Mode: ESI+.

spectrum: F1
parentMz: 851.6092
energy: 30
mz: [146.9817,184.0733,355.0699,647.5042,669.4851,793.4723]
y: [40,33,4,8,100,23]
Ion formula probably C44H88N2O11P+. Another ion of the same compound would help confirm this. RT = 513 s

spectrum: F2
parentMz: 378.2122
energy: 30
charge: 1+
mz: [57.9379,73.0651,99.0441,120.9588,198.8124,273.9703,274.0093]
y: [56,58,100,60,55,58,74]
Ion formula probably C17H32NO8+. A better scan would help confirm this. Some main peaks are unassigned, so the spectrum may be mixed. RT = 514 s

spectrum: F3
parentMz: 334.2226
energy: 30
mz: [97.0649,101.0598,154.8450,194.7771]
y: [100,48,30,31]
Ion formula probably C16H32NO6+. The spectrum may be mixed. RT = 514 s.
Peak assignments: m/z 97.0649 C6H9O+; m/z 101.0598 C5H9O2+

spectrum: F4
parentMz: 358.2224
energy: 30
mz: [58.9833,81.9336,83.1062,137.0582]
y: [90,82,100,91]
Ion formula probably C18H32NO6+. Another ion of the same compound would help confirm this. Some main peaks are unassigned, so the spectrum may be mixed. RT = 514 s

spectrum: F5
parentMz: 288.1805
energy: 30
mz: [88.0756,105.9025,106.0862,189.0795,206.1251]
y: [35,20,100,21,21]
By mass alone: 106.0862 C4H12NO2+, 88.0756 C4H10NO+. No formula scored well. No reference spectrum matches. The spectrum may be mixed. RT = 514 s

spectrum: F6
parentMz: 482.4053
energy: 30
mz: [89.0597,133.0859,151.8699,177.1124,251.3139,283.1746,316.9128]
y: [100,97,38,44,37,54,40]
Tentatively CCCCCCCCCCCCCOCCOCCOCCOCCOCCOCCO or a related isomer (C25H52O7, [M+NH4]+). Class: Organooxygen compounds. RT = 515 s.
Candidates for C25H52O7 [M+NH4]+, with the chance of each: CCCCCCCCCCCCCOCCOCCOCCOCCOCCOCCO, p=44%; not listed, p=56%
Peak assignments: m/z 283.1746 C12H27O7+

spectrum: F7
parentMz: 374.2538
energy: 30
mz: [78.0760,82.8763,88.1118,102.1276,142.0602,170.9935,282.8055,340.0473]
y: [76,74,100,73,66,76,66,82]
Ion formula probably C19H36NO6+. A better scan would help confirm this. Some main peaks are unassigned, so the spectrum may be mixed. The spectrum may be mixed. RT = 515 s

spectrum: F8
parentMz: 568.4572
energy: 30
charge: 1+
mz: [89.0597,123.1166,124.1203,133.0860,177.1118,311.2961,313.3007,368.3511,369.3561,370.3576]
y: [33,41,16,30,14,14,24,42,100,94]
Ion formula probably C33H62NO6+. RT = 515 s

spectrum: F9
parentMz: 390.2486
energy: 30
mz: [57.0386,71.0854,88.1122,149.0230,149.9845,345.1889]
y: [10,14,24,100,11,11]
By mass alone: 88.1122 C5H14N+, 71.0854 C5H11+. No formula scored well. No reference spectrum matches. RT = 515 s

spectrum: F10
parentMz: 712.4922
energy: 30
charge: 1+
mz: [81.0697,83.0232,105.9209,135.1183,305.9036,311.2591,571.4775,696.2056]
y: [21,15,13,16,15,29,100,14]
The ion is C39H71NO8P+. A better scan would help confirm this. RT = 516 s

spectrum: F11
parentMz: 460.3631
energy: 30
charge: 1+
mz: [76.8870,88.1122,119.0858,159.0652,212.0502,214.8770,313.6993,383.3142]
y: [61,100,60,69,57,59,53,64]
Ion formula probably C25H50NO6+. RT = 516 s.
Peak assignments: m/z 119.0858 C9H11+; m/z 159.0652 C7H11O4+; m/z 383.3142 C23H43O4+ (C2H7NO2 lost)

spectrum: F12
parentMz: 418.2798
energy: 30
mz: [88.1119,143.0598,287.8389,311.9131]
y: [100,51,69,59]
Ion formula probably C21H40NO7+. A better scan would help confirm this. Some main peaks are unassigned, so the spectrum may be mixed. The spectrum may be mixed. RT = 516 s

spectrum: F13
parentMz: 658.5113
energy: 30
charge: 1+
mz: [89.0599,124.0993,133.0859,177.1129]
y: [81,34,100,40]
Ion C33H72NO11+, likely [M+NH4]+ of C33H68O11; structure open. Class: Organooxygen compounds. A better scan would help confirm this. RT = 516 s.
Candidates for C33H68O11 [M+NH4]+, with the chance of each: C13-Alcohol-10-ethoxylate, CCCCCCCCCCCCCOCCOCCOCCOCCOCCOCCOCCOCCOCCOCCO, p=18%; not listed, p=82%
Peak assignments: m/z 89.0599 C4H9O2+; m/z 133.0859 C6H13O3+

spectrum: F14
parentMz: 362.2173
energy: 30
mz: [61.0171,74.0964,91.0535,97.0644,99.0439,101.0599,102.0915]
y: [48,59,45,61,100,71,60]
Ion formula probably C17H32NO7+. RT = 517 s.
Candidates for C17H28O7 [M+NH4]+, with the chance of each: [6-oxo-6-(2-prop-2-enoyloxyethoxy)hexyl] 6-hydroxyhexanoate, C=CC(=O)OCCOC(=O)CCCCCOC(=O)CCCCCO, p=26%; not listed, p=74%
Peak assignments: m/z 74.0964 C4H12N+; m/z 91.0535 C7H7+; m/z 97.0644 C6H9O+; m/z 99.0439 C5H7O2+; m/z 101.0599 C5H9O2+; m/z 102.0915 C5H12NO+

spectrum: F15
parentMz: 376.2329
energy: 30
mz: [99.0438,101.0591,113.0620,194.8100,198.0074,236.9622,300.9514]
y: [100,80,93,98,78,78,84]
Ion formula probably C18H34NO7+. A better scan would help confirm this. Some main peaks are unassigned, so the spectrum may be mixed. RT = 517 s

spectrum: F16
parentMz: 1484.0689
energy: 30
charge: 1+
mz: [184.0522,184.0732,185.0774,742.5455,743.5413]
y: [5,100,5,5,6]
Ion formula probably C82H153N2O16P2+. RT = 517 s.
Peak assignments: m/z 184.0732 C5H15NO4P+

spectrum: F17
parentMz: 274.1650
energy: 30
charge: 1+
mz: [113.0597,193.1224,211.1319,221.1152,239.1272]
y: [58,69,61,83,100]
Ion formula probably C13H24NO5+. RT = 517 s.
Peak assignments: m/z 113.0597 C6H9O2+; m/z 193.1224 C12H17O2+ (CH7NO3 lost); m/z 211.1319 C12H19O3+ (CH5NO2 lost); m/z 239.1272 C13H19O4+ (H2O + NH3 lost)

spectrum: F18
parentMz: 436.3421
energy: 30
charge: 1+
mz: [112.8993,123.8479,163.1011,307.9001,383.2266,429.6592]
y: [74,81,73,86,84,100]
The ion is C26H46NO4+. A better scan would help confirm this. Some main peaks are unassigned, so the spectrum may be mixed. RT = 517 s

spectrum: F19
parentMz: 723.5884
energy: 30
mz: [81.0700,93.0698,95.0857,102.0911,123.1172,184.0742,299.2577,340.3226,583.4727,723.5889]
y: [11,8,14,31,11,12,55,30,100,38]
Ion formula probably C42H79N2O7+. A better scan would help confirm this. RT = 518 s

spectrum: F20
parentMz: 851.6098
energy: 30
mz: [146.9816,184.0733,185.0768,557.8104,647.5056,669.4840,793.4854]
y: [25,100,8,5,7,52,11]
Ion formula probably C44H88N2O11P+. Another ion of the same compound would help confirm this. RT = 518 s.
Peak assignments: m/z 184.0733 C5H15NO4P+

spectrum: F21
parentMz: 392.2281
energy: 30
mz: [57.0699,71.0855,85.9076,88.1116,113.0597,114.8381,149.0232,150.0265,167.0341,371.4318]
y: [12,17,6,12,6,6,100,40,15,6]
Ion formula probably C18H34NO8+. Another ion of the same compound would help confirm this. The spectrum may be mixed. RT = 518 s.
Peak assignments: m/z 57.0699 C4H9+; m/z 71.0855 C5H11+; m/z 88.1116 C5H14N+; m/z 113.0597 C6H9O2+; m/z 149.0232 C8H5O3+; m/z 167.0341 C8H7O4+

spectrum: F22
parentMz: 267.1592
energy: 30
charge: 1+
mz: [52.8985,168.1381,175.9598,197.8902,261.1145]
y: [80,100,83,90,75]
Ion formula probably C15H23O4+. A better scan would help confirm this. Some main peaks are unassigned, so the spectrum may be mixed. The spectrum may be mixed. RT = 519 s

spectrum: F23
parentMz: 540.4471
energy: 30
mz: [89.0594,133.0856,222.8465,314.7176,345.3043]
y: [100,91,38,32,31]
Ion C28H62NO8+, likely [M+NH4]+ of C28H58O8; structure open. The spectrum may be mixed. RT = 519 s.
Candidates for C28H58O8 [M+NH4]+, with the chance of each: CCCCCCCCCCCCCCOCCOCCOCCOCCOCCOCCOCCO, p=37%; not listed, p=63%

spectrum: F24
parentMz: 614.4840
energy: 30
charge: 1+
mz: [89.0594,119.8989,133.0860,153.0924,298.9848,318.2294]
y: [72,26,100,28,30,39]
Ion formula probably C31H68NO10+. RT = 519 s.
Candidates for C31H64O10 [M+NH4]+, with the chance of each: CCCCCCCCCCCCCOCCOCCOCCOCCOCCOCCOCCOCCOCCO, p=20%; not listed, p=80%
Peak assignments: m/z 89.0594 C4H9O2+; m/z 133.0860 C6H13O3+

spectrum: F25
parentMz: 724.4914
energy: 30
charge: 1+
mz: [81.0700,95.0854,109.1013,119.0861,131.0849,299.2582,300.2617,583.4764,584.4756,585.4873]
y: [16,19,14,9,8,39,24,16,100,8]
The ion is C40H71NO8P+. RT = 520 s

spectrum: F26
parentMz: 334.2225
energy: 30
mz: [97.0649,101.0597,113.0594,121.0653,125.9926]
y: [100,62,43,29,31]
Ion formula probably C16H32NO6+. The spectrum may be mixed. RT = 520 s.
Peak assignments: m/z 97.0649 C6H9O+; m/z 101.0597 C5H9O2+; m/z 113.0594 C6H9O2+; m/z 121.0653 C8H9O+

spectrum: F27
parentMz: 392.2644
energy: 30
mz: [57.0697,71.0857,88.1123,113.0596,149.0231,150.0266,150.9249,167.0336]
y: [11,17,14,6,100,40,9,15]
Ion formula probably C19H38NO7+. Another ion of the same compound would help confirm this. The spectrum may be mixed. RT = 520 s.
Peak assignments: m/z 57.0697 C4H9+; m/z 71.0857 C5H11+; m/z 88.1123 C5H14N+; m/z 113.0596 C6H9O2+; m/z 149.0231 C8H5O3+; m/z 167.0336 C8H7O4+

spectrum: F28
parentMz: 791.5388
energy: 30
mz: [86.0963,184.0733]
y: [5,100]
Ion formula probably C43H78NNaO8P+. Class: Glycerophospholipids. What was isolated is the M+1 isotope of that ion. RT = 520 s

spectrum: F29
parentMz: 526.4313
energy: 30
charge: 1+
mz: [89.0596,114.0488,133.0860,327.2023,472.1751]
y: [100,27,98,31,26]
Tentatively CCCCCCCCCCCCCOCCOCCOCCOCCOCCOCCOCCO or a related isomer (C27H56O8, [M+NH4]+). Class: Organooxygen compounds. RT = 521 s.
Candidates for C27H56O8 [M+NH4]+, with the chance of each: CCCCCCCCCCCCCOCCOCCOCCOCCOCCOCCOCCO, p=10%; not listed, p=90%

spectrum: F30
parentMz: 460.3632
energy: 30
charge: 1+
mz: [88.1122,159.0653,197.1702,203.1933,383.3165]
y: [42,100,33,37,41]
Ion formula probably C25H50NO6+. Class: Glycerolipids. The spectrum may be mixed. RT = 522 s.
Peak assignments: m/z 159.0653 C7H11O4+

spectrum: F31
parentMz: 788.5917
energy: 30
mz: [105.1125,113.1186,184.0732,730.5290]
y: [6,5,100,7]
Ion formula probably C42H83N3O8P+. Another ion of the same compound would help confirm this. RT = 522 s.
Peak assignments: m/z 184.0732 C5H15NO4P+

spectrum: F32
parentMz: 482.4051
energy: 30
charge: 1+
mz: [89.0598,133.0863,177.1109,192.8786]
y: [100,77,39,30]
Ion C25H56NO7+, likely [M+NH4]+ of C25H52O7; structure open. Class: Organooxygen compounds. A better scan would help confirm this. RT = 522 s.
Candidates for C25H52O7 [M+NH4]+, with the chance of each: CCCCCCCCCCCCCOCCOCCOCCOCCOCCOCCO, p=30%; CCCCCCCCCCCC(C)OCCOCCOCCOCCOCCOCCO (in silico), p=4%; CC(C)CCCCCCCCCCOCCOCCOCCOCCOCCOCCO, p=3%; not listed, p=63%

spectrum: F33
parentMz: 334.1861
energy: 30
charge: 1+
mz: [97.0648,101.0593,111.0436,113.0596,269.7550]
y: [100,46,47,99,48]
Ion formula probably C15H28NO7+. RT = 523 s.
Peak assignments: m/z 97.0648 C6H9O+; m/z 101.0593 C5H9O2+; m/z 111.0436 C6H7O2+; m/z 113.0596 C6H9O2+

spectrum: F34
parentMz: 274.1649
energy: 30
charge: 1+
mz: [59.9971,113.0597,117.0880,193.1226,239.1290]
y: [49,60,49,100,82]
Ion formula probably C13H24NO5+. A better scan would help confirm this. RT = 523 s

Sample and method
Source: Caenorhabditis elegans
Acquired on: Thermo Orbitrap ID-X Tribrid
Study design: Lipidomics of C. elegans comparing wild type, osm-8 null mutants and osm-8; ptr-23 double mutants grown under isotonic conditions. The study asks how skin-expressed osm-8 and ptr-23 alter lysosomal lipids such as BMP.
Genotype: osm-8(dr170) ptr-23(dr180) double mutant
Method: positive mode lipidomics, C18
Medium: NGM plates with OP50, 51 mM NaCl
Time: day 1 adult
Material: whole worms (day 1 adults)
Data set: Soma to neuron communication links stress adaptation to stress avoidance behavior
